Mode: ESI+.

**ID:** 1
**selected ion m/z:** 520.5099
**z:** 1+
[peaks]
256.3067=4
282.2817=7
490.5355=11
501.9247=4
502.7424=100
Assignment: Ion formula C34H66NO2+; adduct and structure open. A better scan would help confirm this. Some main peaks are unassigned, so the spectrum may be mixed. RT 21.2 min.

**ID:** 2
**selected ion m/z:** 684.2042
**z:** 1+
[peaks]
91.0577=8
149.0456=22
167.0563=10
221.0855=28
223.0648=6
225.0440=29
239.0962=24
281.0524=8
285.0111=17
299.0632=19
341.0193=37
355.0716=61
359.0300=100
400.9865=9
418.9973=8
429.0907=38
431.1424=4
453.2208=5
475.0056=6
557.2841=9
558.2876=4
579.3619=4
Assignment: Likely siloxane background ion. RT 22.0 min.

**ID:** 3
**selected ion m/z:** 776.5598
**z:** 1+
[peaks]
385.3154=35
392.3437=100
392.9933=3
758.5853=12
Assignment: Ion formula C45H79NO7P+; adduct and structure open. Class: Glycerophospholipids. A better scan would help confirm this. RT 22.0 min.

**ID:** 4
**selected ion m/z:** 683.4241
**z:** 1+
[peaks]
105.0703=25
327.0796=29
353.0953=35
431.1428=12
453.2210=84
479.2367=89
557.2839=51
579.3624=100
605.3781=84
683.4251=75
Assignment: Neutral losses: C6H6 to 605.3781. Low-mass fragments fit 105.0703 C8H9+. Candidate ion formulas, none certain: C34H59N4O10+ (100% of fragment height). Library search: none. RT 21.6 min.

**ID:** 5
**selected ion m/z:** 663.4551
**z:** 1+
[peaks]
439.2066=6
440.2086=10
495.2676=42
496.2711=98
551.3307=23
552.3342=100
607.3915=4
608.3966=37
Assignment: [M+H]+ of C42H63O4P, probably Tris(2,4-di-tert-butylphenyl)phosphate, CC(C)(C)c1ccc(OP(=O)(Oc2ccc(C(C)(C)C)cc2C(C)(C)C)Oc2ccc(C(C)(C)C)cc2C(C)(C)C)c(C(C)(C)C)c1. RT 21.5 min.

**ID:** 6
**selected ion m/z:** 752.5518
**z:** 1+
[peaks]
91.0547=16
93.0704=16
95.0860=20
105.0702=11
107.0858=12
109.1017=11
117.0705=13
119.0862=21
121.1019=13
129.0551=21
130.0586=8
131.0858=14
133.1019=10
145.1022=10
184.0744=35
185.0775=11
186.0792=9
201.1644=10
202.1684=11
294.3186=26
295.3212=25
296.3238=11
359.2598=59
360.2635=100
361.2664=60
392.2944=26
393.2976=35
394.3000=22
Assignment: Low-mass fragments fit 145.1022 C11H13+, 133.1019 C10H13+, 131.0858 C10H11+, 129.0551 C6H9O3+, 121.1019 C9H13+, 119.0862 C9H11+, 117.0705 C9H9+, 109.1017 C8H13+, 107.0858 C8H11+, 105.0702 C8H9+, 95.0860 C7H11+, 93.0704 C7H9+, 91.0547 C7H7+. No formula scored well. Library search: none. RT 21.3 min.

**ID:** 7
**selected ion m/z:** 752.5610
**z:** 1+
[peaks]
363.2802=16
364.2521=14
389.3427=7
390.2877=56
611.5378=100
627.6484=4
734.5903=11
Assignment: Ion formula probably C43H79NO7P+. A better scan would help confirm this. RT 21.6 min.

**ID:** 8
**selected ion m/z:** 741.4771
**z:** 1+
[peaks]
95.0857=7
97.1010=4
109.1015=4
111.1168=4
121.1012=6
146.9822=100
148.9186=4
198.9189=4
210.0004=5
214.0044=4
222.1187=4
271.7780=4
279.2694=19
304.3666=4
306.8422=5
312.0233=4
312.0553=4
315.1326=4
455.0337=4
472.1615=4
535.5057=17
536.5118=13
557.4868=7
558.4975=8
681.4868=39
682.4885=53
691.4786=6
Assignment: Low-mass fragments fit 121.1012 C9H13+, 95.0857 C7H11+. No formula scored well. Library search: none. RT 21.7 min.

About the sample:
Organism: Homo sapiens
MS platform: LTQ Orbitrap Velos
Material: cells
Strain: HEK293T-ACE2
Treatment: mock infection
Data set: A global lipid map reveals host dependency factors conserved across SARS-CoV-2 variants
